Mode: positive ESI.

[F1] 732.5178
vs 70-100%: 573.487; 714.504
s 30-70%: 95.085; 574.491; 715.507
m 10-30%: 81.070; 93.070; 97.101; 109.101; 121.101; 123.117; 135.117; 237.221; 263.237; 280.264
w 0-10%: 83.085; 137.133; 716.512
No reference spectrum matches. Formula: undetermined. Neutral losses: H2O to 714.504. By mass alone: 137.133 C10H17+, 135.117 C10H15+, 123.117 C9H15+, 121.101 C9H13+, 109.101 C8H13+, 97.101 C7H13+, 95.085 C7H11+, 93.070 C7H9+, 83.085 C6H11+, 81.070 C6H9+. It comes off at 1072 s.

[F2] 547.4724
vs 70-100%: 547.471 [precursor]
m 10-30%: 81.070 [C6H9+]; 83.086 [C6H11+]; 93.070 [C7H9+]; 95.085 [C7H11+]; 97.101 [C7H13+]; 109.101 [C8H13+]; 121.101 [C9H13+]; 545.454
w 0-10%: 67.054 [C5H7+]; 69.070 [C5H9+]; 79.054 [C6H7+]; 107.086 [C8H11+]; 111.117 [C8H15+]; 123.117 [C9H15+]; 135.116 [C10H15+]; 137.133 [C10H17+]
Ion formula probably C35H63O4+. It comes off at 1070 s.

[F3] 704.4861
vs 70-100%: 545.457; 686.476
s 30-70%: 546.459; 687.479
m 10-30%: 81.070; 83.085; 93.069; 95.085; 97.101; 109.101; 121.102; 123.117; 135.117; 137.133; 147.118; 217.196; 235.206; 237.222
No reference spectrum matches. Formula candidates: C39H66N3O8+ 0.75. Top candidate: [M+H]+ of C39H65N3O8. Assuming C39H66N3O8+: fragment formulas: 686.476 C39H64N3O7+, 545.457 C35H61O4+, 237.222 C16H29O+, 235.206 C16H27O+, 147.118 C11H15+, 137.133 C10H17+, 135.117 C10H15+, 123.117 C9H15+, 121.102 C9H13+, 109.101 C8H13+, 97.101 C7H13+, 95.085 C7H11+, 93.069 C7H9+, 83.085 C6H11+, 81.070 C6H9+. Neutral losses: H2O to 686.476. It comes off at 1005 s.

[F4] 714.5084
vs 70-100%: 547.471 [C35H63O4+ (C4H10NO4P lost)]
m 10-30%: 81.069 [C6H9+]; 83.085 [C6H11+]; 95.086 [C7H11+]; 97.101 [C7H13+]; 109.101 [C8H13+]; 121.102 [C9H13+]; 135.117 [C10H15+]; 237.221 [C16H29O+]; 311.259 [C19H35O3+]; 573.486 [C37H65O4+ (C2H8NO4P lost)]; 714.505 [precursor]
w 0-10%: 107.086 [C8H11+]; 111.117 [C8H15+]; 123.117 [C9H15+]; 137.133 [C10H17+]; 149.133 [C11H17+]; 195.003
Ion formula probably C39H73NO8P+. This spectrum alone may not be enough to confirm it. Confidence 0.66. It comes off at 1079 s.

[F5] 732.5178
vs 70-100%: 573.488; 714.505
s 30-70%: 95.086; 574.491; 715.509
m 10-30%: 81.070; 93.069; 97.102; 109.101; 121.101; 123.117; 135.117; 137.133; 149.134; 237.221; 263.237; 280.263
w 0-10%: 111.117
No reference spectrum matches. Formula: undetermined. Neutral losses: H2O to 714.505. By mass alone: 137.133 C10H17+, 135.117 C10H15+, 123.117 C9H15+, 121.101 C9H13+, 111.117 C8H15+, 109.101 C8H13+, 97.102 C7H13+, 95.086 C7H11+, 93.069 C7H9+, 81.070 C6H9+. It comes off at 1086 s.

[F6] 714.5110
vs 70-100%: 547.471
m 10-30%: 81.070; 83.085; 95.085; 121.101; 135.117; 237.222; 311.259; 573.486; 714.505
w 0-10%: 93.070; 97.101; 109.102; 111.117; 123.117; 137.133; 149.132; 219.211
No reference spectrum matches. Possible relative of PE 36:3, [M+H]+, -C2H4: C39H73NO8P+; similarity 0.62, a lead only. Formula candidates: C46H68NO5+ 0.46; C39H73NO8P+ 0.15. By mass alone: 149.132 C11H17+, 137.133 C10H17+, 135.117 C10H15+, 123.117 C9H15+, 121.101 C9H13+, 111.117 C8H15+, 109.102 C8H13+, 97.101 C7H13+, 95.085 C7H11+, 93.070 C7H9+, 83.085 C6H11+, 81.070 C6H9+. It comes off at 1081 s.

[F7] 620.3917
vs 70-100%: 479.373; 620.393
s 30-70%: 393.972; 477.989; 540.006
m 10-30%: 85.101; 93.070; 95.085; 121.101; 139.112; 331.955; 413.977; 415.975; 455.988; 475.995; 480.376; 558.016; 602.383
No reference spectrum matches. Formula: undetermined. Neutral losses: C2H8NO4P to 479.373. By mass alone: 139.112 C9H15O+, 121.101 C9H13+, 95.085 C7H11+, 93.070 C7H9+, 85.101 C6H13+. It comes off at 889 s.

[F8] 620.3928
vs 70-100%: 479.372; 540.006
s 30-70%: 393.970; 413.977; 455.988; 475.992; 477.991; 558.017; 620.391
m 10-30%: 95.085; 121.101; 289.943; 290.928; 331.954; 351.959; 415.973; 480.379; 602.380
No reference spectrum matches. Formula: undetermined. Neutral losses: H2O to 602.380, C2H8NO4P to 479.372. By mass alone: 121.101 C9H13+, 95.085 C7H11+. It comes off at 889 s.

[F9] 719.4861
vs 70-100%: 547.471 [C35H63O4+ (C3H9O6P lost)]
s 30-70%: 548.475
m 10-30%: 81.070 [C6H9+]; 83.085 [C6H11+]; 95.085 [C7H11+]; 97.101 [C7H13+]; 121.101 [C9H13+]; 135.117 [C10H15+]; 237.222 [C16H29O+]; 311.259 [C19H35O3+]
w 0-10%: 69.070 [C5H9+]; 109.101 [C8H13+]; 111.117 [C8H15+]; 123.117 [C9H15+]; 137.133 [C10H17+]; 149.132 [C11H17+]; 219.211 [C16H27+]; 549.478
Ion formula probably C38H72O10P+. It comes off at 1074 s.

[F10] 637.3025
vs 70-100%: 637.304 [precursor]
s 30-70%: 337.024 [C11H15O8P2+]; 393.087 [C15H23O8P2+]
m 10-30%: 147.117 [C11H15+]; 525.180 [C25H35O8P2+ (C8H16 lost)]; 581.243 [C29H43O8P2+ (C4H8 lost)]
w 0-10%: 83.049 [C5H7O+]; 163.016 [C5H8O4P+]; 189.164 [C14H21+]; 227.047 [C10H12O4P+]; 239.048; 260.990; 295.110 [C15H20O4P+]; 338.027; 394.091; 469.119 [C21H27O8P2+ (C12H24 lost)]; 526.186; 582.247
Likely formula C33H50O8P2 ([M+H]+, ion C33H51O8P2+). Confidence 0.80. It comes off at 999 s.
Candidates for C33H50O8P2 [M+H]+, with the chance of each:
  48% CC(C)(C)c1ccc(OP2(=O)OCC3(CO2)COP(=O)(Oc2ccc(C(C)(C)C)cc2C(C)(C)C)OC3)c(C(C)(C)C)c1
  52% other

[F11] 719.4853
vs 70-100%: 547.471 [C35H63O4+ (C3H9O6P lost)]
s 30-70%: 548.474
m 10-30%: 81.070 [C6H9+]; 83.086 [C6H11+]; 95.085 [C7H11+]; 97.101 [C7H13+]; 121.101 [C9H13+]; 135.117 [C10H15+]; 237.222 [C16H29O+]; 311.258 [C19H35O3+]
w 0-10%: 93.070 [C7H9+]; 109.101 [C8H13+]; 111.117 [C8H15+]; 123.117 [C9H15+]; 137.133 [C10H17+]; 149.133 [C11H17+]; 219.211 [C16H27+]; 549.479
Ion formula probably C38H72O10P+. It comes off at 1073 s.

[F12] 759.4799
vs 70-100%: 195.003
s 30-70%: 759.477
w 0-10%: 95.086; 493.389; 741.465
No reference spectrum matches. Formula candidates: C42H67N2O10+ 0.59. Top candidate: [M+H]+ of C42H66N2O10. Assuming C42H67N2O10+: assigned ions: 741.465 C42H65N2O9+, 493.389 C30H53O5+, 95.086 C7H11+. It comes off at 1039 s.

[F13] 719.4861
vs 70-100%: 547.471 [C35H63O4+ (C3H9O6P lost)]
s 30-70%: 548.476
m 10-30%: 81.070 [C6H9+]; 83.086 [C6H11+]; 95.086 [C7H11+]; 97.101 [C7H13+]; 109.101 [C8H13+]; 121.102 [C9H13+]; 135.117 [C10H15+]; 237.222 [C16H29O+]; 311.258 [C19H35O3+]
w 0-10%: 93.069 [C7H9+]; 107.086 [C8H11+]; 111.117 [C8H15+]; 123.117 [C9H15+]; 149.133 [C11H17+]; 219.211 [C16H27+]; 549.480
Ion formula probably C38H72O10P+. It comes off at 1072 s.

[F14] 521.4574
vs 70-100%: 521.456 [precursor]
s 30-70%: 197.081 [C10H13O4+]
m 10-30%: 81.070 [C6H9+]; 95.085 [C7H11+]; 109.101 [C8H13+]
w 0-10%: 83.085 [C6H11+]; 85.102 [C6H13+]; 93.070 [C7H9+]; 97.101 [C7H13+]; 107.086 [C8H11+]; 121.102 [C9H13+]; 135.117 [C10H15+]
Composition C33H61O4+; not identified further. Class: Glycerolipids. This scan alone may not settle the call. Confidence 0.98. It comes off at 1077 s.

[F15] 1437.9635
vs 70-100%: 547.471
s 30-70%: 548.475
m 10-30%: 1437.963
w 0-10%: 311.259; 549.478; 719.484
Composition C76H143O20P2+; not identified further. This ion alone may not settle the call. Some main peaks are unassigned, so the spectrum may be mixed. It comes off at 1077 s.

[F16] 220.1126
vs 70-100%: 220.112 [precursor]
m 10-30%: 92.049 [C6H6N+ (C10H8 lost)]; 115.054 [C9H7+ (C7H7N lost)]; 128.062 [C10H8+•]; 143.073 [C10H9N+•]
w 0-10%: 93.056 [C6H7N+•]; 129.064; 142.065 [C10H8N+ (piece *N=C1CC=Cc2ccccc21)]
Likely N-phenyl-2H-naphthalen-1-imine, C1=Cc2ccccc2C(=Nc2ccccc2)C1 (C16H13N, [M+H]+). Confidence 0.72. It comes off at 776 s.
Candidates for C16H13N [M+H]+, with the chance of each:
  72% N-phenyl-2H-naphthalen-1-imine, C1=Cc2ccccc2C(=Nc2ccccc2)C1
  6% N-phenyl-1H-naphthalen-2-imine, C1=Cc2ccccc2CC1=Nc1ccccc1
  22% other

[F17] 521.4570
vs 70-100%: 521.456 [precursor]
s 30-70%: 197.081 [C10H13O4+]
m 10-30%: 81.070 [C6H9+]; 95.086 [C7H11+]
w 0-10%: 69.069 [C5H9+]; 79.054 [C6H7+]; 83.086 [C6H11+]; 85.101 [C6H13+]; 93.070 [C7H9+]; 97.101 [C7H13+]; 107.086 [C8H11+]; 109.101 [C8H13+]; 121.101 [C9H13+]; 123.116 [C9H15+]; 135.118; 149.132 [C11H17+]
Composition C33H61O4+; not identified further. This scan alone may not settle the call. Confidence 0.97. It comes off at 1076 s.

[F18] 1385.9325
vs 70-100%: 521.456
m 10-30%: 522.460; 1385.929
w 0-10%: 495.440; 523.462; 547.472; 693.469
Composition C72H139O20P2+; not identified further. This ion alone may not settle the call. Some main peaks are unassigned, so the spectrum may be mixed. It comes off at 1073 s.

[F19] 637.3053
vs 70-100%: 337.024 [C11H15O8P2+]; 637.304 [precursor]
s 30-70%: 393.087 [C15H23O8P2+]
m 10-30%: 147.117 [C11H15+]; 239.047 [C11H12O4P+]; 394.090; 525.181 [C25H35O8P2+ (C8H16 lost)]; 581.242 [C29H43O8P2+ (C4H8 lost)]
w 0-10%: 83.049 [C5H7O+]; 163.015 [C5H8O4P+]; 189.164 [C14H21+]; 295.109 [C15H20O4P+]; 338.027; 469.118 [C21H27O8P2+ (C12H24 lost)]; 526.188; 582.248
Likely formula C33H50O8P2 ([M+H]+, ion C33H51O8P2+). Class: Organic phosphoric acids and derivatives. Confidence 0.80. It comes off at 1000 s.
Candidates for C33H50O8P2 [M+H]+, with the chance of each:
  48% CC(C)(C)c1ccc(OP2(=O)OCC3(CO2)COP(=O)(Oc2ccc(C(C)(C)C)cc2C(C)(C)C)OC3)c(C(C)(C)C)c1
  52% other

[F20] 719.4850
vs 70-100%: 547.471 [C35H63O4+ (C3H9O6P lost)]
s 30-70%: 548.474
m 10-30%: 81.070 [C6H9+]; 83.086 [C6H11+]; 95.086 [C7H11+]; 97.102 [C7H13+]; 109.102 [C8H13+]; 121.102 [C9H13+]; 135.117 [C10H15+]; 237.223; 311.259 [C19H35O3+]; 545.457 [C35H61O4+ (C3H11O6P lost)]
w 0-10%: 111.117 [C8H15+]; 123.117 [C9H15+]; 137.133 [C10H17+]; 149.134; 219.212 [C16H27+]; 577.518 [C37H69O4+ (CH3O6P lost)]
Ion formula probably C38H72O10P+. It comes off at 1070 s.

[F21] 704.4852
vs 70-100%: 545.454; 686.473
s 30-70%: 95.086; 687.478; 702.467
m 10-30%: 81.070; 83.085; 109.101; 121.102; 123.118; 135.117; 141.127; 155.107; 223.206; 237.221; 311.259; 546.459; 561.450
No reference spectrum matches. Formula: undetermined. Neutral losses: H2O to 686.473. By mass alone: 155.107 C9H15O2+, 141.127 C9H17O+, 135.117 C10H15+, 123.118 C9H15+, 121.102 C9H13+, 109.101 C8H13+, 95.086 C7H11+, 83.085 C6H11+, 81.070 C6H9+. It comes off at 1012 s.

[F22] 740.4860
vs 70-100%: 289.217 [C19H29O2+]; 740.484 [precursor]
s 30-70%: 345.243 [C22H33O3+]; 599.467 [C38H63O5+ (C2H8NO4P lost)]
m 10-30%: 165.127 [C11H17O+]; 280.264 [C18H34NO+]; 290.220; 600.470
w 0-10%: 81.069 [C6H9+]; 83.085 [C6H11+]; 95.086 [C7H11+]; 135.117 [C10H15+]; 191.142 [C13H19O+]; 237.224; 261.224; 311.258 [C19H35O3+]; 327.231; 346.246
Ion formula probably C40H71NO9P+. It comes off at 1007 s.

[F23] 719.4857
vs 70-100%: 547.472 [C35H63O4+ (C3H9O6P lost)]
s 30-70%: 548.475
m 10-30%: 81.070 [C6H9+]; 83.086 [C6H11+]; 95.086 [C7H11+]; 97.101 [C7H13+]; 121.101 [C9H13+]; 135.117 [C10H15+]; 237.222 [C16H29O+]; 311.259 [C19H35O3+]
w 0-10%: 69.070 [C5H9+]; 109.101 [C8H13+]; 111.117 [C8H15+]; 123.117 [C9H15+]; 137.133 [C10H17+]; 149.133 [C11H17+]; 219.211 [C16H27+]; 549.479
Ion formula probably C38H72O10P+. It comes off at 1085 s.

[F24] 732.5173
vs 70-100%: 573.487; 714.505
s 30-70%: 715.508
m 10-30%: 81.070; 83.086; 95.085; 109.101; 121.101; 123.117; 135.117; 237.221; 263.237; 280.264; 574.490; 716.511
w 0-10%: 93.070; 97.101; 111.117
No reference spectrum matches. Formula: undetermined. Neutral losses: H2O to 714.505. By mass alone: 135.117 C10H15+, 123.117 C9H15+, 121.101 C9H13+, 111.117 C8H15+, 109.101 C8H13+, 97.101 C7H13+, 95.085 C7H11+, 93.070 C7H9+, 83.086 C6H11+, 81.070 C6H9+. It comes off at 1073 s.

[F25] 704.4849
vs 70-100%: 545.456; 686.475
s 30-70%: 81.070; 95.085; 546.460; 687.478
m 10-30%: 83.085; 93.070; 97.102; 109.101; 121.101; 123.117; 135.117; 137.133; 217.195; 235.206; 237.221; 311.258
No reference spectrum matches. Formula candidates: C39H66N3O8+ 0.80. Top candidate: [M+H]+ of C39H65N3O8. Assuming C39H66N3O8+: fragments: 686.475 C39H64N3O7+, 545.456 C35H61O4+, 311.258 C19H35O3+, 237.221 C16H29O+, 235.206 C16H27O+, 217.195 C16H25+, 137.133 C10H17+, 135.117 C10H15+, 123.117 C9H15+, 121.101 C9H13+, 109.101 C8H13+, 97.102 C7H13+, 95.085 C7H11+, 93.070 C7H9+, 83.085 C6H11+, 81.070 C6H9+. Neutral losses: H2O to 686.475. It comes off at 1004 s.

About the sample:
Source: Pseudoalteromonas
Mass spectrometer: impact II
Material: bacterial culture from coral isolate
Extract: dried (lyophilized) material
Tags: microbeMAAST, Burkholderia, Virbrio
Accession: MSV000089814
